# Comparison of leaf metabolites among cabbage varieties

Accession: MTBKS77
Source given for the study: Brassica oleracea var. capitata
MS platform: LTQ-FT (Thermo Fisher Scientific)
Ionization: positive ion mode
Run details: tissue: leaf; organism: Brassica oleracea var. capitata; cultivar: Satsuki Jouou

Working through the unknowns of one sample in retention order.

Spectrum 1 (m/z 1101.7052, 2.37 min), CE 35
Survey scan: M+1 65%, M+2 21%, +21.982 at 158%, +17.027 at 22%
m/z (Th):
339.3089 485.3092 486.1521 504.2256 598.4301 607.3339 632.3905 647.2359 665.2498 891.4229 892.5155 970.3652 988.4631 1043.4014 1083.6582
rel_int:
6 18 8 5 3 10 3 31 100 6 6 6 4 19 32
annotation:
[C19H39N4O+] - - - - - - - [C33H37N4O11+] - - - - - -
Identity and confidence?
[M+H]+ of C60H92N8O11; a weak lead is Aureobasidin A, CCC(C)C1NC(=O)C2CCCN2C(=O)C(Cc2ccccc2)N(C)C(=O)C(Cc2ccccc2)NC(=O)C(C(C)C)N(C)C(=O)C(C(C)CC)OC(=O)C(C(C)(C)O)N(C)C(=O)C(CC(C)C)NC(=O)C(C(C)C)N(C)C1=O or something close to it. This scan alone may not settle the call.
Structure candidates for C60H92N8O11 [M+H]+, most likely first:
0.52 Aureobasidin A, CCC(C)C1NC(=O)C2CCCN2C(=O)C(Cc2ccccc2)N(C)C(=O)C(Cc2ccccc2)NC(=O)C(C(C)C)N(C)C(=O)C(C(C)CC)OC(=O)C(C(C)(C)O)N(C)C(=O)C(CC(C)C)NC(=O)C(C(C)C)N(C)C1=O
0.04 CCC(C)C1OC(=O)C(C(C)(C)O)N(C)C(=O)C(CC(C)C)NC(=O)C(C(C)C)N(C)C(=O)C(CC(C)C)NC(=O)C2CCCN2C(=O)C(Cc2ccccc2)N(C)C(=O)C(Cc2ccccc2)NC(=O)C(C(C)C)N(C)C1=O
0.03 CCC(C)C1NC(=O)C2CCCN2C(=O)C(Cc2ccccc2)N(C)C(=O)C(Cc2ccccc2)NC(=O)C(C(C)C)N(C)C(=O)C(C(C)CC)OC(=O)C(C(O)CC)N(C)C(=O)C(CC(C)C)NC(=O)C(C(C)C)N(C)C1=O
0.41 other

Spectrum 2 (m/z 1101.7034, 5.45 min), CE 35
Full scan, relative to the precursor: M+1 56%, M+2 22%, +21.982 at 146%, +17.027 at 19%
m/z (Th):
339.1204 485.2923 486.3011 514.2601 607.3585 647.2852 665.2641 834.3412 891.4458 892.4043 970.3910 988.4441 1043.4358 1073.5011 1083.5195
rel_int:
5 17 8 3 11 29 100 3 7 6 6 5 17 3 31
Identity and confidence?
[M+H]+ of C60H92N8O11; a weak lead is Aureobasidin A, CCC(C)C1NC(=O)C2CCCN2C(=O)C(Cc2ccccc2)N(C)C(=O)C(Cc2ccccc2)NC(=O)C(C(C)C)N(C)C(=O)C(C(C)CC)OC(=O)C(C(C)(C)O)N(C)C(=O)C(CC(C)C)NC(=O)C(C(C)C)N(C)C1=O or something close to it. This scan alone may not settle the call.
Structure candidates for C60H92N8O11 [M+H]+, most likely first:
0.52 Aureobasidin A, CCC(C)C1NC(=O)C2CCCN2C(=O)C(Cc2ccccc2)N(C)C(=O)C(Cc2ccccc2)NC(=O)C(C(C)C)N(C)C(=O)C(C(C)CC)OC(=O)C(C(C)(C)O)N(C)C(=O)C(CC(C)C)NC(=O)C(C(C)C)N(C)C1=O
0.04 CCC(C)C1OC(=O)C(C(C)(C)O)N(C)C(=O)C(CC(C)C)NC(=O)C(C(C)C)N(C)C(=O)C(CC(C)C)NC(=O)C2CCCN2C(=O)C(Cc2ccccc2)N(C)C(=O)C(Cc2ccccc2)NC(=O)C(C(C)C)N(C)C1=O
0.44 other

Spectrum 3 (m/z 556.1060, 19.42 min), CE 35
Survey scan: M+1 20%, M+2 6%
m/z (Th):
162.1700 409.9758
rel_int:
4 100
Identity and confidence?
Reads as inorganic or metal-containing ion.

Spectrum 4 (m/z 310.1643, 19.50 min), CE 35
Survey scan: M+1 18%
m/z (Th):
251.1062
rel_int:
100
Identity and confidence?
Ion formula probably C16H24NO5+. This scan alone may not settle the call. Some main peaks are unassigned, so the spectrum may be mixed.

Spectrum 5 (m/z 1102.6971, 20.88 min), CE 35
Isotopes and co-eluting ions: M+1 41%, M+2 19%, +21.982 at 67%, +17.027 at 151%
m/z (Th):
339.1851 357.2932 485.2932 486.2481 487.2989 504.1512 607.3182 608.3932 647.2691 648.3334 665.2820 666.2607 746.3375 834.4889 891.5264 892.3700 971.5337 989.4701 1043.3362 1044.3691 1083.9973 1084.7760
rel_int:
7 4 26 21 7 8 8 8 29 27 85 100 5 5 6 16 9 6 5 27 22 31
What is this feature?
[M+H]+ of C60H92N8O11; a weak lead is Aureobasidin A, CCC(C)C1NC(=O)C2CCCN2C(=O)C(Cc2ccccc2)N(C)C(=O)C(Cc2ccccc2)NC(=O)C(C(C)C)N(C)C(=O)C(C(C)CC)OC(=O)C(C(C)(C)O)N(C)C(=O)C(CC(C)C)NC(=O)C(C(C)C)N(C)C1=O or something close to it. The selected precursor is its M+1 isotope peak.
